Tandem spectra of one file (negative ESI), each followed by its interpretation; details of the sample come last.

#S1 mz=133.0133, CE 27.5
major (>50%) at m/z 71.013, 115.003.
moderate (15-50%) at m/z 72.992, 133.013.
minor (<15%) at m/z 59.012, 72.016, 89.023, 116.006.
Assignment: Precursor loses H2O to 115.003, C2H4O2 to 72.992. No confident formula. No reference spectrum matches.

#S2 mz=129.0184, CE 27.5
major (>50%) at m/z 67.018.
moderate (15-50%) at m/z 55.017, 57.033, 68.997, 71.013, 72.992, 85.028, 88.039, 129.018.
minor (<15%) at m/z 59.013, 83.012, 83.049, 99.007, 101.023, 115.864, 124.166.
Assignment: Precursor loses CO to 101.023, CO2 to 85.028, C2H4O2 to 68.997, C2H2O3 to 55.017. No confident formula. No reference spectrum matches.

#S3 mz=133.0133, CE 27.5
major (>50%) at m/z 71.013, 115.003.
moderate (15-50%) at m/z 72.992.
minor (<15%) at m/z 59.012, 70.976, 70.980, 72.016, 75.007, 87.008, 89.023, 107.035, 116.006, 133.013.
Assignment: Precursor loses H2O to 115.003, C2H4O2 to 72.992. No confident formula. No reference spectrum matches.

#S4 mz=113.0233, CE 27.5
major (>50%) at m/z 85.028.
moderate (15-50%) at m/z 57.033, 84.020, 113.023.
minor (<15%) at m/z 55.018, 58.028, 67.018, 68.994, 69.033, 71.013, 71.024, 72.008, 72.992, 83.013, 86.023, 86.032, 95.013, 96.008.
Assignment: Precursor loses CO to 85.028, C2H2O to 71.013. No confident formula. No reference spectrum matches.

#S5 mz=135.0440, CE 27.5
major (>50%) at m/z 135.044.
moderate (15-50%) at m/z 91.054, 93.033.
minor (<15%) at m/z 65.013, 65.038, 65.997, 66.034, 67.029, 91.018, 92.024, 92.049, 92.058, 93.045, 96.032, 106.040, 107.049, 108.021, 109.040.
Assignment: Precursor loses CO to 107.049, C2H2O to 93.033, CO2 to 91.054. By mass alone: 108.021 C4H2N3O-. No confident formula. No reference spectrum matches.

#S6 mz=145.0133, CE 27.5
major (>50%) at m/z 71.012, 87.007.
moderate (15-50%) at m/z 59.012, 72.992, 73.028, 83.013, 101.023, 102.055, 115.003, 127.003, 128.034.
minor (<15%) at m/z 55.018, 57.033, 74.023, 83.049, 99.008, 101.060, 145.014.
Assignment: Precursor loses H2O to 127.003, CH2O to 115.003, CO2 to 101.023, C2H2O3 to 71.012. No confident formula. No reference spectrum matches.

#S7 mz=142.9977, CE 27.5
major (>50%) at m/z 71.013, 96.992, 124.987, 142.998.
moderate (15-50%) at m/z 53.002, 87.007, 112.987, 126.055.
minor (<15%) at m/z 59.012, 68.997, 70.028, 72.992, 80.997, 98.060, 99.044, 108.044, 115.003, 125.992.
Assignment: Precursor loses H2O to 124.987, CH2O to 112.987, CH2O2 to 96.992. No confident formula. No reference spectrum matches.

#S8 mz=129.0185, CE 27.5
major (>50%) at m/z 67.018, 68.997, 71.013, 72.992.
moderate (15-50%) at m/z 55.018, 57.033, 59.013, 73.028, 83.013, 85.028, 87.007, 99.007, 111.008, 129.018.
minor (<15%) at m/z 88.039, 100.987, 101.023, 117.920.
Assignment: Precursor loses H2O to 111.008, C2H2O to 87.007, CO2 to 85.028, C2H4O2 to 68.997. No confident formula. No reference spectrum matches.

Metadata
Organism listed for the study: Morus alba
Mass spectrometer: Q Exactive
Study: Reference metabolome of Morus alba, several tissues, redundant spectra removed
